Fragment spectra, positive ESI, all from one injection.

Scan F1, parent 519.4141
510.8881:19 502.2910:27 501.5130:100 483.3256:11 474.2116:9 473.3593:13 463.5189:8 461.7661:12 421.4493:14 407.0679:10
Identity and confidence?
Tentative composition C31H55N2O4+. This scan alone may not settle the call. tR 2860 s.

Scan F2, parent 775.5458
758.6485:12 757.7478:34 739.6620:14 717.7020:13 716.6714:7 590.4141:8 576.5840:56 575.6545:7 339.3032:100[C25H39+] 184.0666:21
Which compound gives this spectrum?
Tentative composition C42H80O10P+. This scan alone may not settle the call. Confidence 0.72. tR 2862 s.

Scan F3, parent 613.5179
613.5186:39[C40H69O4+ precursor] 381.2993:11[C23H41O4+] 327.2887:100[C20H39O3+] 203.1789:21[C15H23+] 133.1010:18[C10H13+] 119.0853:18[C9H11+] 109.1007:18[C8H13+] 105.0696:14[C8H9+] 95.0851:30[C7H11+] 91.0536:14[C7H7+]
What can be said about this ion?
Tentative composition C40H69O4+. tR 2862 s.

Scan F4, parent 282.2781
282.2789:100[C18H36NO+ precursor] 265.2523:32[C18H33O+] 247.2419:33[C18H31+] 149.1323:11[C11H17+] 135.1168:11[C10H15+] 128.1068:8[C7H14NO+] 114.0911:10[C6H12NO+] 111.1166:10[C8H15+] 97.1008:12[C7H13+] 95.0852:8[C7H11+]
Which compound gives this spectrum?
A weak lead: FA 18:1 amide, C18H35NO, [M+H]+. Confidence 0.61. tR 2864 s.

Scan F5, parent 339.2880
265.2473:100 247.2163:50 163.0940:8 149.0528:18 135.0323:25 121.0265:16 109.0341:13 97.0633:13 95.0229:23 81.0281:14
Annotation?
Tentative composition C21H39O3+. This scan alone may not settle the call. tR 2865 s.

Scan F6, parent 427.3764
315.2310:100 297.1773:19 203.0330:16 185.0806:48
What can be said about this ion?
Composition C26H51O4+; not identified further. This scan alone may not settle the call. Much of the strong signal is not assigned to this ion. tR 2869 s.

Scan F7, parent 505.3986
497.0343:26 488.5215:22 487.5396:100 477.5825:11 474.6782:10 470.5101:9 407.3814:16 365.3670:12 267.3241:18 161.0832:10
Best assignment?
Tentative composition C30H53N2O4+. This scan alone may not settle the call. tR 2872 s.

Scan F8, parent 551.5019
551.5020:100[C35H67O4+ precursor] 239.2364:27[C16H31O+] 221.2256:6[C16H29+] 151.1479:5[C11H19+] 137.1323:12[C10H17+] 123.1165:25[C9H15+] 111.1165:9[C8H15+] 109.1008:41[C8H13+] 97.1008:18[C7H13+] 95.0851:60[C7H11+]
Identity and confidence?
Composition C35H67O4+; not identified further. Likely class: Glycerolipids. Confidence 1.00. tR 2876 s.

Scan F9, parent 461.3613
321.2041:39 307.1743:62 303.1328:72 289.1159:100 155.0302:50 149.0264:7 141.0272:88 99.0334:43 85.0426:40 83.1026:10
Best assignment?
Composition C29H49O4+; not identified further. This scan alone may not settle the call. Much of the strong signal is not assigned to this ion. tR 2895 s.

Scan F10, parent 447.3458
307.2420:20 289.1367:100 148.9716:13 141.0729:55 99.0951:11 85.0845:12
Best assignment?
Tentative composition C28H47O4+. This scan alone may not settle the call. Much of the strong signal is not assigned to this ion. tR 2903 s.

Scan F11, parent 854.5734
837.5315:13 836.7499:9 819.0389:7 795.7469:13 794.6590:7 767.5627:100 711.7673:9 655.6389:17 287.1169:8 184.0080:21[C3H6NO8+]
Best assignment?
Tentative composition C43H85NO13P+. This scan alone may not settle the call. Confidence 0.72. tR 2906 s.

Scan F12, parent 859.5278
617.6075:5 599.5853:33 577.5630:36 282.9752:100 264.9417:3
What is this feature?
A weak lead: PI 34:1, C43H81O13P, [M+Na]+. This scan alone may not settle the call. Confidence 0.66. tR 2913 s.

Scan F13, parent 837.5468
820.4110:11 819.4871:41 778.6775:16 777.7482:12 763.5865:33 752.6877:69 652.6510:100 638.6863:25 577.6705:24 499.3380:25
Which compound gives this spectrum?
Tentative composition C43H82O13P+. This ion alone may not settle the call. Much of the strong signal is not assigned to this ion. tR 2914 s.

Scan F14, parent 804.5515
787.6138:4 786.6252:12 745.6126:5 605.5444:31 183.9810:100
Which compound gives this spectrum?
Tentative composition C46H79NO8P+. This scan alone may not settle the call. tR 2915 s.

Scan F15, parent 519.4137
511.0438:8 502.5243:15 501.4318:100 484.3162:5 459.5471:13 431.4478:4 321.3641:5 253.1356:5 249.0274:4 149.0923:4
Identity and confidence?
Tentative composition C31H55N2O4+. This scan alone may not settle the call. tR 2918 s.

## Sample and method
Organism: Homo sapiens
MS platform: LTQ Orbitrap Velos
Time: 3 hours
Material: Calu-3 2B4 cells
Treatment: MERS-CoV delta16 mutant infection
Method: lipidomics, positive mode
Project: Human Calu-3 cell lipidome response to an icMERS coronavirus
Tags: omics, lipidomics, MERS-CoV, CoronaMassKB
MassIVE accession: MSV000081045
